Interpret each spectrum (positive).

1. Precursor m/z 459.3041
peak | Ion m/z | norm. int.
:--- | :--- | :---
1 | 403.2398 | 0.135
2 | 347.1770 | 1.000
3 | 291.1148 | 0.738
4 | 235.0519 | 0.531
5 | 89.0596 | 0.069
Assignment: Likely formula C28H43O3P ([M+H]+, ion C28H44O3P+). (p = 0.90). Observed at 12.1 min.
Ranked candidates for C28H43O3P [M+H]+: bis(2,4-ditert-butylphenyl) hydrogen phosphite, CC(C)(C)c1ccc(OP(O)Oc2ccc(C(C)(C)C)cc2C(C)(C)C)c(C(C)(C)C)c1 0.49 | bis(3,5-ditert-butylphenyl) hydrogen phosphite, CC(C)(C)c1cc(OP(O)Oc2cc(C(C)(C)C)cc(C(C)(C)C)c2)cc(C(C)(C)C)c1 0.03 | bis(3,4-ditert-butylphenyl) hydrogen phosphite, CC(C)(C)c1ccc(OP(O)Oc2ccc(C(C)(C)C)c(C(C)(C)C)c2)cc1C(C)(C)C 0.03 | not listed 0.45
Fragment ions: 235.0519 C12H12O3P+ | 291.1148 C16H20O3P+ | 347.1770 C20H28O3P+ | 403.2398 C24H36O3P+ (loss of C4H8)

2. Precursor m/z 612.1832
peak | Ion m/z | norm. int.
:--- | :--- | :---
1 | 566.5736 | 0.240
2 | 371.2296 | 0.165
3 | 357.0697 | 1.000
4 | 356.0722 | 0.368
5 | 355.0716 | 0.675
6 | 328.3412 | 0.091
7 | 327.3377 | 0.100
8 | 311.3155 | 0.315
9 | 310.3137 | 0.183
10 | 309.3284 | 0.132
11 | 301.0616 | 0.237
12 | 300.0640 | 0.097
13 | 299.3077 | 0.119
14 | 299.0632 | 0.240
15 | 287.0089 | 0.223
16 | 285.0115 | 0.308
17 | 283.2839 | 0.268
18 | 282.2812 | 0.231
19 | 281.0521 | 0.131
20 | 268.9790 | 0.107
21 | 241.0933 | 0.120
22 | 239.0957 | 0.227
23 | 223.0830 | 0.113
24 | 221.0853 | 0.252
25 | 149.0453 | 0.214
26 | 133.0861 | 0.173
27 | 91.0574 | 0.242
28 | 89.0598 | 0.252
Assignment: Fragments with one fitting formula: 89.0598 C4H9O2+. Commonly read as 89.0598 (polyethylene glycol unit), though other structures fit. Observed at 12.4 min.

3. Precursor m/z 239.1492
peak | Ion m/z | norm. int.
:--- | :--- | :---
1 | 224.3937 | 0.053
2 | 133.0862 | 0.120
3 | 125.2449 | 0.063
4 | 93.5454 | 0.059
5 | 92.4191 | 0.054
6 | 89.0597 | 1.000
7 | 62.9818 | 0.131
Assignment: The ion is C10H23O6+. Possibly formed in the source. (p = 0.93). Observed at 12.7 min.
Fragment ions: 89.0597 C4H9O2+

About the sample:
Instrument: Orbitrap ID-X
Study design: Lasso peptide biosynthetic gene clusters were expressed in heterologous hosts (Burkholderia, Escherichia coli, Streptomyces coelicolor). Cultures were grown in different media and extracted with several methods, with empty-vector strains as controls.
Run details: run type: standard; method: Orbitrap ID-X LC-MS/MS
Title: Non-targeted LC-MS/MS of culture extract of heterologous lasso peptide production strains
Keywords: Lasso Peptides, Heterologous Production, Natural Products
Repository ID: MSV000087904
